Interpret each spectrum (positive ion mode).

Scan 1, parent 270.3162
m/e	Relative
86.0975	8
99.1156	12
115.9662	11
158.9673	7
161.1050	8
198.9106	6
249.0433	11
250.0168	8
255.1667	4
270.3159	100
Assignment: Best ion formula, uncertain: C18H40N+. It comes off at 6.9 min.

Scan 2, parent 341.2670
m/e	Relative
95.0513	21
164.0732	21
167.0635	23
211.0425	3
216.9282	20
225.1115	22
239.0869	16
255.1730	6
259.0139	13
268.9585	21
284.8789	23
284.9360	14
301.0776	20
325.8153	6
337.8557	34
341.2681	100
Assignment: The ion is C18H38NaO4+. This ion alone may not settle the call. Much of the strong signal is not assigned to this ion. It comes off at 6.9 min.

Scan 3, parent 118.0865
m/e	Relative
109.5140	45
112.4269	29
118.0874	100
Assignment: Best ion formula, uncertain: C5H12NO2+. This scan alone may not settle the call. It comes off at 7.0 min.

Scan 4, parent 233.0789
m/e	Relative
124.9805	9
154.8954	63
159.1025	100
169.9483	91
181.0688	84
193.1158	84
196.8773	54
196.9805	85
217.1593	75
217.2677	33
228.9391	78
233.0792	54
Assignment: Best ion formula, uncertain: C11H14NaO4+. This scan alone may not settle the call. Much of the strong signal is not assigned to this ion. It comes off at 7.0 min.

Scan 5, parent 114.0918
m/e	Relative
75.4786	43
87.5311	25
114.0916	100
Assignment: Best ion formula, uncertain: C6H12NO+. This scan alone may not settle the call. It comes off at 7.0 min.

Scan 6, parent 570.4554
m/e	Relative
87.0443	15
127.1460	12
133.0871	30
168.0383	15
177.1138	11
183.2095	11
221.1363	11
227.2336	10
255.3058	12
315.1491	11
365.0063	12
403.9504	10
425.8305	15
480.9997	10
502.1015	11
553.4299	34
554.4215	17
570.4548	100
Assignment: Precursor loses NH3 to 553.4299. It comes off at 7.2 min.

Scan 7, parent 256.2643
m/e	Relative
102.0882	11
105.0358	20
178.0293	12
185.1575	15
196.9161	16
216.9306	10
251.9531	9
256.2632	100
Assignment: Best ion formula, uncertain: C16H34NO+. This scan alone may not settle the call. It comes off at 7.3 min.

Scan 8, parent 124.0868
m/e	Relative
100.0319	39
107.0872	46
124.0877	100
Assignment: Best ion formula, uncertain: C6H10N3+. This scan alone may not settle the call. It comes off at 7.4 min.

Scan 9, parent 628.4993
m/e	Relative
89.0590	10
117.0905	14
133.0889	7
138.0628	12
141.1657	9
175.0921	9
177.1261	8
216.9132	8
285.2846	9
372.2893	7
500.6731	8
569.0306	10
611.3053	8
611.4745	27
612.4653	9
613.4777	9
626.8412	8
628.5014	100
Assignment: Best ion formula, uncertain: C32H70NO10+. It comes off at 7.5 min.

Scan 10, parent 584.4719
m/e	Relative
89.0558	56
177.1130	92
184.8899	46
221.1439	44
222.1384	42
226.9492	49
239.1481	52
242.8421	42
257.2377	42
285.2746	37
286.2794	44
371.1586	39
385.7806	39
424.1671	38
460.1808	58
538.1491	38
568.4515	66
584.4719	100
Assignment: Best ion formula, uncertain: C30H66NO9+. Much of the strong signal is not assigned to this ion. It comes off at 7.6 min.

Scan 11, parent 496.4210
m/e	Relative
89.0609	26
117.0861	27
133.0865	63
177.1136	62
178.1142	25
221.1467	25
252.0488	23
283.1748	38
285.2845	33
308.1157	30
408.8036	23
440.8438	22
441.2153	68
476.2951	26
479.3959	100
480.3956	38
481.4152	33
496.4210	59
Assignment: Best ion formula, uncertain: C26H58NO7+. Much of the strong signal is not assigned to this ion. It comes off at 7.6 min.

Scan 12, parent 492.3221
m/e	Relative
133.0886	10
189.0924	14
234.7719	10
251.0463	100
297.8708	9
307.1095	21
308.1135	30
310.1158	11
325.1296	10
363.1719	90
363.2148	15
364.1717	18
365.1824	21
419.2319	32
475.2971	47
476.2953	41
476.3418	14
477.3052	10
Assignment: Best ion formula, uncertain: C28H47NO4P+. This ion alone may not settle the call. Estimated probability 0.76. It comes off at 7.6 min.
Fragment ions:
  476.2953 C27H43NO4P+ (loss of CH4)
  475.2971 C28H44O4P+ (loss of NH3)
  419.2319 C24H36O4P+ (loss of C4H11N)
  363.1719 C20H28O4P+
  307.1095 C16H20O4P+
  251.0463 C12H12O4P+

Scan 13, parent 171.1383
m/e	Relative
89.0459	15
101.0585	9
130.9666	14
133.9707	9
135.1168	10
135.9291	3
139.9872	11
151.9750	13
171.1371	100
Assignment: Best ion formula, uncertain: C10H19O2+. It comes off at 7.7 min.

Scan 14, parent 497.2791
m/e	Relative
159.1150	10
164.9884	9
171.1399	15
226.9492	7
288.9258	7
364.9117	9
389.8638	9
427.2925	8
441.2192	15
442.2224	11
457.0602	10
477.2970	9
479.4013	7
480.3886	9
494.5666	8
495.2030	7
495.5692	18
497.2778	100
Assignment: The ion is C28H43NaO4P+. This ion alone may not settle the call. It comes off at 7.7 min.

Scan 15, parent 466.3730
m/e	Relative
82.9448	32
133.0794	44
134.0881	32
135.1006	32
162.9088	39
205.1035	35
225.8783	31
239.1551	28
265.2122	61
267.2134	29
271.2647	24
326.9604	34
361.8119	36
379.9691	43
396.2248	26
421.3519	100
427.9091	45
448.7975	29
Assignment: Precursor loses CH3NO to 421.3519. It comes off at 7.8 min.

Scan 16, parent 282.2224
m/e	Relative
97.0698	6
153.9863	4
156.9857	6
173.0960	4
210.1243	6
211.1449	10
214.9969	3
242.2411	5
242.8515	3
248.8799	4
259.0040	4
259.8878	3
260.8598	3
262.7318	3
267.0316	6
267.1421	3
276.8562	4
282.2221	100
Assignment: Best ion formula, uncertain: C20H28N+. This scan alone may not settle the call. It comes off at 7.8 min.

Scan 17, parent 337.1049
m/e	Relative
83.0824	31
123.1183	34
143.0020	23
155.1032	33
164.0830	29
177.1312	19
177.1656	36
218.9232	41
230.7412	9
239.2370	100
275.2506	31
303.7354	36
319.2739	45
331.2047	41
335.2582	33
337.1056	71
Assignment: Best ion formula, uncertain: C18H18NaO5+. This ion alone may not settle the call. Much of the strong signal is not assigned to this ion. It comes off at 7.9 min.

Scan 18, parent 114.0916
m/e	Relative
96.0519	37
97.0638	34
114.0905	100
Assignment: Best ion formula, uncertain: C6H12NO+. This ion alone may not settle the call. It comes off at 7.9 min.

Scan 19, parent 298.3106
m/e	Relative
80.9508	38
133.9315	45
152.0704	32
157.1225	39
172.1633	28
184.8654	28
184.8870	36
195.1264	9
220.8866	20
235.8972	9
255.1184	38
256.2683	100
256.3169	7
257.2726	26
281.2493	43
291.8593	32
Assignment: Best ion formula, uncertain: C19H40NO+. Much of the strong signal is not assigned to this ion. It comes off at 8.2 min.

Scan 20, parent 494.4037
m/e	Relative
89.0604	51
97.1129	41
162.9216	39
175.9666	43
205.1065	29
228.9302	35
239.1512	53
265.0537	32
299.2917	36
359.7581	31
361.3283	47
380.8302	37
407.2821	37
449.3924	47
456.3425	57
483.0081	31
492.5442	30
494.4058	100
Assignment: Unknown. It comes off at 8.4 min.

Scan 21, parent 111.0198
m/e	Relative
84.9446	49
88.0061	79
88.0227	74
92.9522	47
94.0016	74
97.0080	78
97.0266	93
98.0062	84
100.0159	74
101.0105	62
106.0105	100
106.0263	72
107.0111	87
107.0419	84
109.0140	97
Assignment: Best ion formula, uncertain: C2H8O3P+. This scan alone may not settle the call. Much of the strong signal is not assigned to this ion. It comes off at 8.4 min.

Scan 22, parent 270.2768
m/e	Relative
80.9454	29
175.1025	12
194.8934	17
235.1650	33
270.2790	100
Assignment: Best ion formula, uncertain: C17H36NO+. This scan alone may not settle the call. It comes off at 8.4 min.

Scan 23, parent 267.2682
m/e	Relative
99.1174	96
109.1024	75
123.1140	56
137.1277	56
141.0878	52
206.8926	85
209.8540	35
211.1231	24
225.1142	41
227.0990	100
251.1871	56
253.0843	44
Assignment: Best ion formula, uncertain: C18H35O+. It comes off at 8.5 min.

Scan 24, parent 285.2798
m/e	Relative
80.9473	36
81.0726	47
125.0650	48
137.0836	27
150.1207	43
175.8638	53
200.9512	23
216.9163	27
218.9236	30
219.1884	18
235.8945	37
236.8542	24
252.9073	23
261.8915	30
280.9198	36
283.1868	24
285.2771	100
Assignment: Best ion formula, uncertain: C18H37O2+. This scan alone may not settle the call. Much of the strong signal is not assigned to this ion. It comes off at 8.5 min.

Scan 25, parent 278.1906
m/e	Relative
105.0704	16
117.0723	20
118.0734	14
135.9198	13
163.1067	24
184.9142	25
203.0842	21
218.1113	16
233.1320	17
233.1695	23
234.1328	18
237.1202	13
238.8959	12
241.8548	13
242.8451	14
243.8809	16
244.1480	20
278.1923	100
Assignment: Best ion formula, uncertain: C20H24N+. This scan alone may not settle the call. Much of the strong signal is not assigned to this ion. It comes off at 8.6 min.

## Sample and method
Study organism: Homo sapiens
Acquired on: maXis
Preparation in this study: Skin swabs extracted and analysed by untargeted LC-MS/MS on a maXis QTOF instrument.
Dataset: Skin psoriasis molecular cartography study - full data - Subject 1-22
